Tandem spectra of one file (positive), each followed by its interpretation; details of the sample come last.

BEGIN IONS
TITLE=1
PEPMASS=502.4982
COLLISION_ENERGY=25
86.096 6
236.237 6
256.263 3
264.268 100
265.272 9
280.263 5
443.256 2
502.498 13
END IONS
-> Likely the lipid Cer 34:1;O2 (C34H67NO3, [M+H-2H2O]+).
Assigned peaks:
  86.096 C5H12N+
  236.237 C16H30N+
  264.268 C18H34N+
  280.263 C18H34NO+
  502.498 C34H64NO+ precursor

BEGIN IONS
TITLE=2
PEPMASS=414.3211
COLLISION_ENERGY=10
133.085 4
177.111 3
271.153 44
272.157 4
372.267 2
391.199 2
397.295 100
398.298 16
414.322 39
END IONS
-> Tentatively CCCCCCC(C)(C)c1ccc(OCCOCCOCCOCCO)cc1 or a related isomer (C23H40O5, [M+NH4]+).
Structure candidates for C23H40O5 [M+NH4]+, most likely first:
  43% CCCCCCC(C)(C)c1ccc(OCCOCCOCCOCCO)cc1
  14% nonoxynol 4, CCCCCCCCCc1ccc(OCCOCCOCCOCCO)cc1
  3% CCCCCC(C)(CC)c1ccc(OCCOCCOCCOCCO)cc1
  40% something else
Assigned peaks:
  271.153 C14H23O5+ (loss of C9H21N)
  397.295 C23H41O5+ (loss of NH3)
  414.322 C23H44NO5+ precursor

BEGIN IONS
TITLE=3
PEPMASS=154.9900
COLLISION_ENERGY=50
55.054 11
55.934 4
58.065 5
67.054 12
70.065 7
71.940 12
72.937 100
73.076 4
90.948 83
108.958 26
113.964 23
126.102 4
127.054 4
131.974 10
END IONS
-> Reads as inorganic or metal-containing ion.

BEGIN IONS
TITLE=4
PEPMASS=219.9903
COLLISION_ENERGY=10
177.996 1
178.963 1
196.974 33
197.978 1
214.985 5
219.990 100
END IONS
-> Reads as inorganic or metal-containing ion.

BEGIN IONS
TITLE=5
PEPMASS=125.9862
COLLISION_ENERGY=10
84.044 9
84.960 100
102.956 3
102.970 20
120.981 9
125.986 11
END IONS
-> Reads as calcium adduct ion (CaC3H4NO2+).

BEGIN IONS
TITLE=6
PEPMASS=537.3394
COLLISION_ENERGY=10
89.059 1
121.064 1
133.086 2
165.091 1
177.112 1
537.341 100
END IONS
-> Best ion formula, uncertain: C30H49O8+.
Structure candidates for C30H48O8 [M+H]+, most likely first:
  6% C=CCCC(O)CC(=O)C(C)C(CCC(C)C(OCc1ccc(OC)cc1)C1COC(C)(C)O1)OCOC
  4% CCCCCCCCC=CCCCCCCCC(=O)C1(O)C(CO)OC(O)(c2ccccc2)C(O)(O)C1O
  90% something else
Assigned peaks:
  121.064 C8H9O+
  165.091 C10H13O2+
  537.341 C30H49O8+ precursor

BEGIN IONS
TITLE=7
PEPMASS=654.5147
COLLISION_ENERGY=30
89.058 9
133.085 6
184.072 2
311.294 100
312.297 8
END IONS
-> Likely CCCCCCCCCCCCCCCCCC(=O)OCCOCCOCCOCCOCCOCCOCCOCCO or a close isomer (C34H68O10, [M+NH4]+). Likely class: Fatty Acyls.
Structure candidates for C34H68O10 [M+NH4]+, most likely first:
  74% CCCCCCCCCCCCCCCCCC(=O)OCCOCCOCCOCCOCCOCCOCCOCCO
  26% something else
Assigned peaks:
  311.294 C20H39O2+

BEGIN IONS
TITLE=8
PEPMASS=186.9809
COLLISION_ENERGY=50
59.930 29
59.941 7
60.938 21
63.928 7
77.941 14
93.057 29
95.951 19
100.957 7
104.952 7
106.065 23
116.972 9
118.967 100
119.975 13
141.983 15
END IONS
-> Reads as inorganic or metal-containing ion.

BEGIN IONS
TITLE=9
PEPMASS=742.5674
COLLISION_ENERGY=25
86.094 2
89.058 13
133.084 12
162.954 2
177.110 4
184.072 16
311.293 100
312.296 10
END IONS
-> Best ion formula, uncertain: C38H80NO12+.

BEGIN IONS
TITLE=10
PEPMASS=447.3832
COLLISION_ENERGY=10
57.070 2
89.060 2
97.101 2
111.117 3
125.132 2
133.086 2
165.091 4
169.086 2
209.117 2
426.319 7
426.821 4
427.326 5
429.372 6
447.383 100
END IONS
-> Best ion formula, uncertain: C29H51O3+.
Structure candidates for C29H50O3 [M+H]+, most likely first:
  39% Tocopherylquinone, CC1=C(C)C(=O)C(CCC(C)(O)CCCC(C)CCCC(C)CCCC(C)C)=C(C)C1=O
  5% CCCCCCCCCCCCCCCCC(C)(O)CCC1=C(C)C(=O)C(C)=C(C)C1=O
  5% Cc1c(C)c2c(c(C)c1O)CCC(C)(CCCC(C)CCCC(C)CCC(O)C(C)C)O2
  51% something else
Assigned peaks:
  57.070 C4H9+
  97.101 C7H13+
  111.117 C8H15+
  125.132 C9H17+
  165.091 C10H13O2+
  169.086 C9H13O3+
  209.117 C12H17O3+
  429.372 C29H49O2+ (loss of H2O)
  447.383 C29H51O3+ precursor

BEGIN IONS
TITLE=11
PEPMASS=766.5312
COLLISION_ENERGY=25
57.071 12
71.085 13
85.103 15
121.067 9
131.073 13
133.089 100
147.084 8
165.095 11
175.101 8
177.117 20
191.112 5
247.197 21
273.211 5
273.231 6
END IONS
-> Best ion formula, uncertain: C37H77NNaO13+. This ion alone may not settle the call.
Assigned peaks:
  57.071 C4H9+
  71.085 C5H11+
  131.073 C9H9N+•
  133.089 C9H11N+•

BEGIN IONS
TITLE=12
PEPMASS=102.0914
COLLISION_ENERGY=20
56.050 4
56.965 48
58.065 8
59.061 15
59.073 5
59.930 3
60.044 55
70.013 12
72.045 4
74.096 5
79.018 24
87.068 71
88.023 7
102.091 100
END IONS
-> Best ion formula, uncertain: C5H12NO+.
Assigned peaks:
  56.050 C3H6N+ (loss of C2H6O)
  58.065 C3H8N+ (loss of C2H4O)
  60.044 C2H6NO+ (loss of C3H6)
  72.045 C3H6NO+ (loss of C2H6)
  74.096 C4H12N+ (loss of CO)
  102.091 C5H12NO+ precursor

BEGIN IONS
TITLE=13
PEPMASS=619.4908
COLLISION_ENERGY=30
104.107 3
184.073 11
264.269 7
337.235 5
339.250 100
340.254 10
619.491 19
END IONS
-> Best ion formula, uncertain: C36H68NaO6+.
Assigned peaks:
  184.073 C9H12O4+•
  337.235 C18H34NaO4+
  339.250 C18H36NaO4+
  619.491 C36H68NaO6+ precursor

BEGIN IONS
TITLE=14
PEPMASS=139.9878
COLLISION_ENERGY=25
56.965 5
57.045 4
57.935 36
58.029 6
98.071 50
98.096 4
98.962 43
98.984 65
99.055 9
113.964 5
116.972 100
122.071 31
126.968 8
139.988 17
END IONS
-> Reads as inorganic or metal-containing ion. This scan alone may not settle the call.

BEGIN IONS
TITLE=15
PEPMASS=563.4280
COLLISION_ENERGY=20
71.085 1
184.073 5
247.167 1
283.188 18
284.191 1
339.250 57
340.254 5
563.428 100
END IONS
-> Best ion formula, uncertain: C32H60NaO6+.
Assigned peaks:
  283.188 C14H28NaO4+
  339.250 C18H36NaO4+
  563.428 C32H60NaO6+ precursor

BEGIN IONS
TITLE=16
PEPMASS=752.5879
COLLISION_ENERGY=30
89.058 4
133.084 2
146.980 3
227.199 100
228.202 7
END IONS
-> Best ion formula, uncertain: C40H82NO11+.

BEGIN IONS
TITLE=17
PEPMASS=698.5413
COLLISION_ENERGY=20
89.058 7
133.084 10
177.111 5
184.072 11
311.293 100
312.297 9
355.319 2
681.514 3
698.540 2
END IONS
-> Composition C36H76NO11+; not identified further.

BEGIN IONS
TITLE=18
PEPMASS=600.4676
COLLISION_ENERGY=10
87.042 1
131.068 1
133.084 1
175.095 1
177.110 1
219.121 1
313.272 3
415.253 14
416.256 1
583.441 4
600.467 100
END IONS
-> Tentatively Polidocanol, CCCCCCCCCCCCOCCOCCOCCOCCOCCOCCOCCOCCOCCO or a related isomer (C30H62O10, [M+NH4]+).
Structure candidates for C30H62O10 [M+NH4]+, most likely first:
  70% Polidocanol, CCCCCCCCCCCCOCCOCCOCCOCCOCCOCCOCCOCCOCCO
  30% something else
Assigned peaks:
  415.253 C18H39O10+ (loss of C12H27N)
  583.441 C30H63O10+ (loss of NH3)
  600.467 C30H66NO10+ precursor

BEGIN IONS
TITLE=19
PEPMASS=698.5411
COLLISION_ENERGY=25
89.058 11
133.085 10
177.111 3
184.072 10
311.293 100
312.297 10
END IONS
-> Composition C36H76NO11+; not identified further.

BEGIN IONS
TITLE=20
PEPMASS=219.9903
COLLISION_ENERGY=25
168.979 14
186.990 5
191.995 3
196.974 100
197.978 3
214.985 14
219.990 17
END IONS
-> Reads as inorganic or metal-containing ion.

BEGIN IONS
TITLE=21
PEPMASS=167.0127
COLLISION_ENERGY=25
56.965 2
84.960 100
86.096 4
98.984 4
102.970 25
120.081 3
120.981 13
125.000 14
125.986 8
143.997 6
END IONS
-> Reads as inorganic or metal-containing ion.

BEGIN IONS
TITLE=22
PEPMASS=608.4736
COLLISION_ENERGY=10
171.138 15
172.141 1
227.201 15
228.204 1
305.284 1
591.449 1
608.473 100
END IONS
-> Likely CCCCCCCCCCCC(=O)OCCOCCOCCOCCOCCOCCOC(=O)CCCCCCC or a close isomer (C32H62O9, [M+NH4]+).
Structure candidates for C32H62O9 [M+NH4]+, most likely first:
  75% CCCCCCCCCCCC(=O)OCCOCCOCCOCCOCCOCCOC(=O)CCCCCCC
  4% CCCCCCCCCCCC(=O)OCCOCCOCCOCCOCCOCCOC(=O)C(CC)CCCC
  21% something else
Assigned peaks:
  171.138 C10H19O2+
  227.201 C14H27O2+
  305.284 C21H37O+
  608.473 C32H66NO9+ precursor

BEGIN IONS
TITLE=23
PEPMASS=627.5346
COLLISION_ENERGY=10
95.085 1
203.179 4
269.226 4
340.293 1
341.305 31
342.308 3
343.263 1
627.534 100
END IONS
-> Best ion formula, uncertain: C41H71O4+.
Assigned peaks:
  203.179 C15H23+
  269.226 C20H29+
  341.305 C21H41O3+
  627.534 C41H71O4+ precursor

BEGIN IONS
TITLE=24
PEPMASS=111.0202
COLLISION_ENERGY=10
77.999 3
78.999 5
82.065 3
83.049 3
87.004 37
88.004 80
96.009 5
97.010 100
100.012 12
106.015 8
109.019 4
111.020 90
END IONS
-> Reads as inorganic or metal-containing ion. This scan alone may not settle the call.

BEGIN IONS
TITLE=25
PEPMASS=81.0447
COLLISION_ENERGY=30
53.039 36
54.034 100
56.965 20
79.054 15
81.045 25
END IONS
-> Ion C4H5N2+, likely [M+H]+ of C4H4N2; structure open.
Structure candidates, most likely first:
  34% Pyrimidine, c1cncnc1 as [M+H]+
  7% 1H-imidazol-5-ylmethanol, OCc1cnc[nH]1 as [M+H-H2O]+
  3% Pyrazine, c1cnccn1 as [M+H]+
  56% something else
Assigned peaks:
  54.034 C3H4N+ (loss of HCN)
  81.045 C4H5N2+ precursor

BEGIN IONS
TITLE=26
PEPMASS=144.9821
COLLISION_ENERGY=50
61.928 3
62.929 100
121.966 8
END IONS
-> Reads as inorganic or metal-containing ion.

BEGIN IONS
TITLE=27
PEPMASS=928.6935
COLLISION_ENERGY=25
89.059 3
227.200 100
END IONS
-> Likely CCCCCCCCCCCC(=O)OCCOCCOCCOCCOCCOCCOCCOCCOCCOCCOCCOCCOC(=O)CCCCCCCCCCC or a close isomer (C48H94O15, [M+NH4]+).
Structure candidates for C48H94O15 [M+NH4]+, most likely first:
  76% CCCCCCCCCCCC(=O)OCCOCCOCCOCCOCCOCCOCCOCCOCCOCCOCCOCCOC(=O)CCCCCCCCCCC
  24% something else
Assigned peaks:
  227.200 C14H27O2+

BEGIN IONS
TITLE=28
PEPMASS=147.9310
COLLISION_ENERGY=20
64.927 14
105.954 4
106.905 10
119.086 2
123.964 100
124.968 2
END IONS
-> Reads as inorganic or metal-containing ion. This scan alone may not settle the call.

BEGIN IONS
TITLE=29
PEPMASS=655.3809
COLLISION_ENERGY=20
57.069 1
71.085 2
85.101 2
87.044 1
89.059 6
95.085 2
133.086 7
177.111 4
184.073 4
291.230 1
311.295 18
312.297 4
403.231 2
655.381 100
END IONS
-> Best ion formula, uncertain: C36H56NaO9+. This scan alone may not settle the call.
Assigned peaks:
  71.085 C5H11+
  85.101 C6H13+
  87.044 C4H7O2+
  95.085 C7H11+
  184.073 C9H12O4+•
  311.295 C20H39O2+
  403.231 C18H36NaO8+
  655.381 C36H56NaO9+ precursor

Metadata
Source given for the study: Homo sapiens
Data set: Recurrent unidentified spectra of human plasma (consensus spectra)
